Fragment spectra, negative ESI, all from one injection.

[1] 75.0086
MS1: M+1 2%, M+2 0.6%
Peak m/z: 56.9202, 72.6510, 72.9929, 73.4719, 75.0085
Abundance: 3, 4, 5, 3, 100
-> The ion is C2H3O3-. A better scan would help confirm this. Eluted at 13.8 min. Collision energy 35.

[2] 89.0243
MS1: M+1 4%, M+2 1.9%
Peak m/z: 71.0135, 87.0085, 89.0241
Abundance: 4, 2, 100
ion: C3H3O2- loss of H2O, -, C3H5O3- (precursor)
-> [M-H]- of C3H6O3; best candidate, uncertain: Lactic acid, CC(O)C(=O)O. A better scan would help confirm this. Eluted at 13.9 min. Collision energy 35.
Ranked candidates for C3H6O3 [M-H]-: Lactic acid, CC(O)C(=O)O (68%); Dihydroxyacetone, O=C(CO)CO (9%); none of these (23%)

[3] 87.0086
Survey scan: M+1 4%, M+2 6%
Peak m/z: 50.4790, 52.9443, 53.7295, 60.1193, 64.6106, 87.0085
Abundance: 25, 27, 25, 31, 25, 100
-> The ion is C3H3O3-. Possibly formed in the source. Much of the strong signal is not assigned to this ion. Eluted at 13.9 min. Collision energy 35.

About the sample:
Organism: Homo sapiens
Mass spectrometer: Thermo Fusion Tribrid Orbitrap
Run details: clinical group: ulcerative colitis; material: colon biopsy; treatment: after FMT-AID; factor: Post-FMT; sample source: Biopsy; chromatography: Reversed phase; ACQUITY UPLC CSH C18 (100 x 1 mm, 1.7 um)
Dataset: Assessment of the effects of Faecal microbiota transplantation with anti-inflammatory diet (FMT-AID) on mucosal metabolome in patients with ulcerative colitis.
